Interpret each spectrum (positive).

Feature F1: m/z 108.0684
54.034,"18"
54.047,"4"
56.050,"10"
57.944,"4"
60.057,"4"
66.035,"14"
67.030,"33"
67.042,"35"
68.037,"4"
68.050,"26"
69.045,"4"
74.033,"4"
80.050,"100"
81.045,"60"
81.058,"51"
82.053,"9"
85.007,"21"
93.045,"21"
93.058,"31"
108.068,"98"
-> Neutral losses: HCN to 81.058. Fragments with one fitting formula: 93.045 C5H5N2+, 81.045 C4H5N2+, 80.050 C5H6N+, 68.050 C4H6N+, 67.030 C3H3N2+, 66.035 C4H4N+, 56.050 C3H6N+, 54.034 C3H4N+. Formula: undetermined. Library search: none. RT = 15.4 min

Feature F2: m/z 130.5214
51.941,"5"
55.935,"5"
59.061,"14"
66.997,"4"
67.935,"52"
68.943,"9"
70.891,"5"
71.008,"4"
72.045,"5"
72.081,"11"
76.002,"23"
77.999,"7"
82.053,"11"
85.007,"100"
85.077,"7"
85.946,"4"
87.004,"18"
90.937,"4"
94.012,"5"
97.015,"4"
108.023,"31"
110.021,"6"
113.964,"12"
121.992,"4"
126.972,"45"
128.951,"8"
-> Formula: undetermined. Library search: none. RT = 15.4 min

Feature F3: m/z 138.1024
54.034,"6" (C3H4N+)
55.935,"14"
56.050,"32" (C3H6N+)
58.066,"6" (C3H8N+)
67.030,"7" (C3H3N2+)
68.050,"15" (C4H6N+)
69.045,"23" (C3H5N2+)
70.029,"11"
70.066,"13" (C4H8N+)
72.045,"7"
80.050,"13" (C5H6N+)
81.045,"8" (C4H5N2+)
82.053,"7"
82.066,"6" (C5H8N+)
83.061,"18" (C4H7N2+)
93.045,"8" (C5H5N2+)
94.065,"10" (C6H8N+)
95.061,"15" (C5H7N2+)
96.056,"17" (C4H6N3+)
97.040,"7"
97.076,"24" (C5H9N2+)
98.048,"7"
110.071,"9" (C5H8N3+)
111.055,"40"
120.056,"20"
121.076,"26" (C7H9N2+)
128.951,"6"
138.102,"100" (C7H12N3+ precursor)
-> Composition C7H12N3+; not identified further. (p = 1.00). RT = 15.6 min

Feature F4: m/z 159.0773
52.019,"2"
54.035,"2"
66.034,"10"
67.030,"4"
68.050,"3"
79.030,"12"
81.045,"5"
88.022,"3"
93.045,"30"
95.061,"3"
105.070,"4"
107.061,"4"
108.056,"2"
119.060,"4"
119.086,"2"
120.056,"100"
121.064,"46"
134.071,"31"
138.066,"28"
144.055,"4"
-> Fragments with one fitting formula: 120.056 C6H6N3+, 93.045 C5H5N2+, 81.045 C4H5N2+, 66.034 C4H4N+. Formula: undetermined. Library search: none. RT = 15.8 min

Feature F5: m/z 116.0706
56.050,"4" (C3H6N+)
57.045,"5"
57.934,"2"
60.045,"3"
70.066,"100" (C4H8N+)
71.013,"17" (C3H3O2+)
73.029,"4" (C3H5O2+)
74.061,"4" (C3H8NO+)
75.056,"3"
88.040,"19" (C3H6NO2+)
88.076,"3"
93.037,"12"
99.056,"3"
116.071,"14" (C5H10NO2+ precursor)
-> C5H10NO2+; most likely C5H9NO2 as [M+H]+. No structure assigned. Likely class: Carboxylic acids and derivatives. (p = 0.86). RT = 15.9 min.
Chance of each structure for C5H9NO2 [M+H]+: 0.40 Proline, O=C(O)C1CCCN1; 0.60 none of these

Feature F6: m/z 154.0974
54.035,"21" (C3H4N+)
56.050,"13" (C3H6N+)
60.045,"31" (C2H6NO+)
67.030,"11" (C3H3N2+)
68.050,"20" (C4H6N+)
70.066,"33" (C4H8N+)
71.061,"34" (C3H7N2+)
71.941,"21"
72.045,"21" (C3H6NO+)
83.061,"36" (C4H7N2+)
85.077,"11" (C4H9N2+)
86.061,"9" (C4H8NO+)
90.001,"45"
95.061,"32" (C5H7N2+)
97.076,"15" (C5H9N2+)
99.006,"15"
109.076,"12" (C6H9N2+)
110.072,"11" (C5H8N3+)
111.075,"16"
111.092,"30" (C6H11N2+)
112.087,"100" (C5H10N3+)
113.017,"30"
113.071,"28" (C5H9N2O+)
119.957,"32"
124.087,"14" (C6H10N3+)
136.087,"33" (C7H10N3+)
137.968,"9"
154.097,"63" (C7H12N3O+ precursor)
-> C7H12N3O+; most likely C7H11N3O as [M+H]+. No structure assigned. (p = 0.75). RT = 15.9 min.
Chance of each structure for C7H11N3O [M+H]+: 0.12 N-Acetylhistamine, CC(=O)NCCc1c[nH]cn1; 0.03 C=NC=C(N=CC)NC(C)=O; 0.85 none of these

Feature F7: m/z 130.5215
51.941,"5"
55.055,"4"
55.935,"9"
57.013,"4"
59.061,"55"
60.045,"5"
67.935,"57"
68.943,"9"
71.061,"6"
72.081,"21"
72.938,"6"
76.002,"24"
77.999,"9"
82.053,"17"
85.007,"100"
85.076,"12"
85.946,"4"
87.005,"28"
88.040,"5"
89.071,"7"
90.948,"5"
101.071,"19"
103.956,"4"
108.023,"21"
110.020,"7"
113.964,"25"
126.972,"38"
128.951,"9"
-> Formula: undetermined. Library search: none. RT = 16.0 min

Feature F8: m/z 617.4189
55.055,"100" (C4H7+)
67.055,"71" (C5H7+)
69.071,"25" (C5H9+)
79.055,"55" (C6H7+)
81.070,"75" (C6H9+)
83.050,"25" (C5H7O+)
83.086,"61" (C6H11+)
91.055,"87" (C7H7+)
93.070,"62" (C7H9+)
95.050,"36" (C6H7O+)
95.086,"45" (C7H11+)
105.070,"89" (C8H9+)
107.086,"58" (C8H11+)
117.070,"32" (C9H9+)
119.086,"57" (C9H11+)
121.101,"32" (C9H13+)
129.070,"33" (C10H9+)
131.086,"44" (C10H11+)
133.101,"25" (C10H13+)
143.085,"30" (C11H11+)
145.101,"48" (C11H13+)
155.086,"30" (C12H11+)
157.101,"41" (C12H13+)
159.080,"34" (C11H11O+)
159.117,"23" (C12H15+)
167.085,"23" (C13H11+)
171.117,"26" (C13H15+)
179.086,"24" (C14H11+)
-> Best ion formula, uncertain: C40H57O5+. (p = 0.87). RT = 16.1 min

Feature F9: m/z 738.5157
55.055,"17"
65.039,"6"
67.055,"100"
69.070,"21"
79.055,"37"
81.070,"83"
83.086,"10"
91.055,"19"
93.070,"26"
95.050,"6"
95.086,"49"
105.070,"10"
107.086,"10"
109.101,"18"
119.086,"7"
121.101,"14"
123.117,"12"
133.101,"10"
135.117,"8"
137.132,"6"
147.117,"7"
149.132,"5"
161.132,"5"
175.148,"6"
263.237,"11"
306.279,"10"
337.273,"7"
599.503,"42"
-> Fragments with one fitting formula: 149.132 C11H17+, 147.117 C11H15+, 137.132 C10H17+, 135.117 C10H15+, 133.101 C10H13+, 123.117 C9H15+, 121.101 C9H13+, 119.086 C9H11+, 109.101 C8H13+, 107.086 C8H11+, 105.070 C8H9+, 95.086 C7H11+, 95.050 C6H7O+, 93.070 C7H9+, 91.055 C7H7+, 83.086 C6H11+, 81.070 C6H9+, 79.055 C6H7+, 69.070 C5H9+, 67.055 C5H7+, 65.039 C5H5+, 55.055 C4H7+. Often a marker: 91.055 (benzyl or tropylium); isomers are possible. Tentative formulas, best first: C41H72NO10+ (100% of fragment height). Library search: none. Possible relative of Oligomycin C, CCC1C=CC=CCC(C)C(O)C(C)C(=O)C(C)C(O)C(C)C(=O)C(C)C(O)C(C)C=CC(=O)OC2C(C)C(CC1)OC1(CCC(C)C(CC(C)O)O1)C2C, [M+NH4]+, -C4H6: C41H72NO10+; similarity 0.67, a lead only. RT = 16.2 min

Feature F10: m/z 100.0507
55.042,"6"
55.055,"9"
56.050,"4"
57.045,"12" (C2H5N2+)
57.053,"3"
58.053,"97"
59.061,"15"
72.045,"2"
72.069,"100"
82.066,"4"
83.024,"21" (C3H3N2O+)
83.061,"4"
83.086,"12"
85.040,"8"
100.051,"29" (C3H6N3O+ precursor)
-> Best ion formula, uncertain: C3H6N3O+. A better scan would help confirm this. (p = 0.73). RT = 16.2 min

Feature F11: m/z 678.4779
55.055,"12" (C4H7+)
57.071,"23" (C4H9+)
67.055,"14" (C5H7+)
69.070,"10" (C5H9+)
71.050,"16" (C4H7O+)
71.086,"35" (C5H11+)
79.055,"24" (C6H7+)
81.070,"34" (C6H9+)
85.102,"17" (C6H13+)
87.045,"18" (C4H7O2+)
89.060,"100" (C4H9O2+)
91.055,"34" (C7H7+)
93.070,"18" (C7H9+)
95.050,"13" (C6H7O+)
105.070,"21" (C8H9+)
107.049,"12" (C7H7O+)
109.065,"15" (C7H9O+)
117.070,"16" (C9H9+)
119.086,"20" (C9H11+)
121.065,"24" (C8H9O+)
133.086,"54" (C6H13O3+)
147.080,"13" (C10H11O+)
149.096,"11" (C10H13O+)
163.112,"10" (C11H15O+)
165.091,"13" (C10H13O2+)
184.073,"20" (C9H12O4+•)
247.206,"38" (C17H27O+)
291.232,"31" (C19H31O2+)
-> [M+NH4]+ of C35H64O11; a weak lead is CC(C)CCCCCCc1ccc(OCCOCCOCCOCCOCCOCCOCCOCCOCCOCCO)cc1 or something close to it. (p = 0.52). RT = 16.2 min.
Chance of each structure for C35H64O11 [M+NH4]+: 0.29 CCCCCCCCCc1ccc(OCCOCCOCCOCCOCCOCCOCCOCCOCCOCCO)cc1; 0.14 CCCCCCC(C)(C)c1ccc(OCCOCCOCCOCCOCCOCCOCCOCCOCCOCCO)cc1; 0.06 CC(C)C(C)CC(C)(C)c1ccc(OCCOCCOCCOCCOCCOCCOCCOCCOCCOCCO)cc1; 0.03 CC(C)CCCCCCc1ccc(OCCOCCOCCOCCOCCOCCOCCOCCOCCOCCO)cc1; 0.48 none of these

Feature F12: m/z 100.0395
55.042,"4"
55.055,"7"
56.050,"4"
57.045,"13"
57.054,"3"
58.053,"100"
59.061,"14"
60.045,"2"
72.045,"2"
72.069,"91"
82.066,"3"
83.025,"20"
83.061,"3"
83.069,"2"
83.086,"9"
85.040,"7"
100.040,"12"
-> Best ion formula, uncertain: C4H6NO2+. The call may need more than this one scan. Some main peaks are unassigned, so the spectrum may be mixed. RT = 16.3 min

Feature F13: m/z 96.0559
54.035,"80" (C3H4N+)
55.030,"46" (C2H3N2+)
55.038,"7"
55.042,"22"
56.050,"7" (C3H6N+)
67.030,"6" (C3H3N2+)
68.050,"39"
69.045,"45" (C3H5N2+)
69.053,"7"
79.030,"4" (C4H3N2+)
79.038,"3"
79.055,"4"
80.050,"8"
81.045,"58"
81.058,"15"
96.056,"100" (C4H6N3+ precursor)
-> Best ion formula, uncertain: C4H6N3+. (p = 0.70). RT = 16.3 min.
Chance of each structure for C4H5N3 [M+H]+: 0.14 2-aminopyrimidine, Nc1ncccn1; 0.86 none of these

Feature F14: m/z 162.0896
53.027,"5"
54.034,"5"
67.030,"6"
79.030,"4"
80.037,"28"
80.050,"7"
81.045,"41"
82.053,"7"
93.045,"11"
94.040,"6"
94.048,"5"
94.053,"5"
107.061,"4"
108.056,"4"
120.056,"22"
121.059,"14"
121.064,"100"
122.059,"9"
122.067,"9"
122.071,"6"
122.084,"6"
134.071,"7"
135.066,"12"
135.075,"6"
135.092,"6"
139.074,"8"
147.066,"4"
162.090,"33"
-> Fragments with one fitting formula: 134.071 C7H8N3+, 122.071 C6H8N3+, 120.056 C6H6N3+, 94.040 C4H4N3+, 93.045 C5H5N2+, 80.050 C5H6N+, 54.034 C3H4N+. Formula: undetermined. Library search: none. RT = 16.4 min

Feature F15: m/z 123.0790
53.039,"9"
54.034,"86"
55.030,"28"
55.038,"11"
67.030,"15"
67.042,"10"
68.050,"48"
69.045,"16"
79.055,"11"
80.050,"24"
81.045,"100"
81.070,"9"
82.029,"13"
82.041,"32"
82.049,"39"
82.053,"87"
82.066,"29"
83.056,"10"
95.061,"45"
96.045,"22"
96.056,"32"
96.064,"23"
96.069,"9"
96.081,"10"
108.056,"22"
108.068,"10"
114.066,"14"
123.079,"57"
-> Fragments with one fitting formula: 108.056 C5H6N3+, 96.056 C4H6N3+, 95.061 C5H7N2+, 82.066 C5H8N+, 81.070 C6H9+, 81.045 C4H5N2+, 80.050 C5H6N+, 79.055 C6H7+, 69.045 C3H5N2+, 68.050 C4H6N+, 67.030 C3H3N2+, 55.030 C2H3N2+, 54.034 C3H4N+, 53.039 C4H5+. Formula: undetermined. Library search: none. RT = 16.5 min

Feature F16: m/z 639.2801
207.092,"11" (C14H11N2+)
209.107,"17" (C14H13N2+)
221.107,"17" (C15H13N2+)
222.115,"13" (C15H14N2+•)
223.123,"17" (C15H15N2+)
235.123,"15" (C16H15N2+)
237.139,"17" (C16H17N2+)
247.123,"12" (C17H15N2+)
249.138,"13" (C17H17N2+)
363.161,"11"
379.192,"11"
405.170,"15"
407.186,"20"
419.186,"12"
433.203,"12"
435.181,"12"
509.255,"23"
537.249,"56"
551.264,"20"
561.250,"37" (C34H33N4O4+)
565.244,"57" (C33H33N4O5+)
569.276,"100" (C33H37N4O5+)
579.260,"47" (C34H35N4O5+)
596.263,"10"
597.271,"84" (C34H37N4O6+)
607.253,"25"
611.285,"14"
639.281,"50" (C36H39N4O7+ precursor)
-> C36H39N4O7+; most likely C36H38N4O7 as [M+H]+. No structure assigned. (p = 0.75). RT = 16.5 min

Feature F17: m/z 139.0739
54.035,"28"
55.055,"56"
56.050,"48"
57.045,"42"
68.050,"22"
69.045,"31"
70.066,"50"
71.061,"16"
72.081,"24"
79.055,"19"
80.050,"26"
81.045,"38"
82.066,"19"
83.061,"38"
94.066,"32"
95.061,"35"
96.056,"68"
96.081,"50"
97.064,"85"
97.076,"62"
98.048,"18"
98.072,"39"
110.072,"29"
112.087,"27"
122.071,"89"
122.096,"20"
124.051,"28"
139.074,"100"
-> Neutral losses: C2H2O to 97.064. Fragments with one fitting formula: 124.051 C5H6N3O+, 122.071 C6H8N3+, 110.072 C5H8N3+, 98.072 C4H8N3+, 97.076 C5H9N2+, 96.056 C4H6N3+, 95.061 C5H7N2+, 94.066 C6H8N+, 83.061 C4H7N2+, 82.066 C5H8N+, 81.045 C4H5N2+, 80.050 C5H6N+, 72.081 C4H10N+, 71.061 C3H7N2+, 70.066 C4H8N+, 69.045 C3H5N2+, 68.050 C4H6N+, 55.055 C4H7+. Often a marker: 110.072 (histidine immonium), 70.066 (proline immonium); isomers are possible. Formula: undetermined. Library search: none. RT = 16.5 min

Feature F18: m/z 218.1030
54.035,"18" (C3H4N+)
67.030,"11" (C3H3N2+)
68.050,"13" (C4H6N+)
81.045,"43" (C4H5N2+)
83.061,"13" (C4H7N2+)
93.045,"25" (C5H5N2+)
95.061,"23" (C5H7N2+)
97.076,"12" (C5H9N2+)
107.061,"11" (C6H7N2+)
108.056,"24" (C5H6N3+)
109.076,"12" (C6H9N2+)
110.072,"12" (C5H8N3+)
120.056,"15" (C6H6N3+)
121.064,"20" (C6H7N3+•)
122.071,"46" (C6H8N3+)
134.071,"28" (C7H8N3+)
135.067,"34" (C6H7N4+)
136.087,"14" (C7H10N3+)
149.082,"26" (C7H9N4+)
150.066,"10" (C7H8N3O+)
159.066,"15" (C8H7N4+)
161.082,"23" (C8H9N4+)
175.098,"17" (C9H11N4+)
176.093,"34" (C8H10N5+)
177.077,"15" (C8H9N4O+)
177.114,"14"
180.077,"100"
218.104,"32" (C10H12N5O+ precursor)
-> Best ion formula, uncertain: C10H12N5O+. Another ion of the same compound would help confirm this. (p = 0.90). RT = 16.6 min

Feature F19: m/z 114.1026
54.034,"5" (C3H4N+)
55.038,"6"
55.055,"16" (C4H7+)
56.050,"12" (C3H6N+)
58.066,"4" (C3H8N+)
59.061,"4" (C2H7N2+)
60.056,"4"
68.050,"6" (C4H6N+)
69.070,"5"
70.066,"29" (C4H8N+)
71.061,"18" (C3H7N2+)
71.069,"6"
72.045,"4"
72.058,"3"
72.064,"8"
72.069,"10"
72.081,"43" (C4H10N+)
74.048,"6"
82.049,"5"
83.061,"16" (C4H7N2+)
84.058,"7"
84.064,"49"
86.061,"4"
86.097,"3"
96.064,"5"
96.081,"6"
97.076,"19" (C5H9N2+)
114.103,"100" (C5H12N3+ precursor)
-> Composition C5H12N3+; not identified further. (p = 0.99). RT = 16.6 min

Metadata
Organism: Arabidopsis thaliana
Mass spectrometer: Q Exactive
Setting: ambient light
Method: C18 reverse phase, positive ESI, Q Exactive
Extract: methanol-water (1:1)
Time: 6 h after wounding
Genotype: wild type (Col)
Material: leaves
Treatment: wounding
Data set: Athaliana WT mutant 0-6h positive mode
Repository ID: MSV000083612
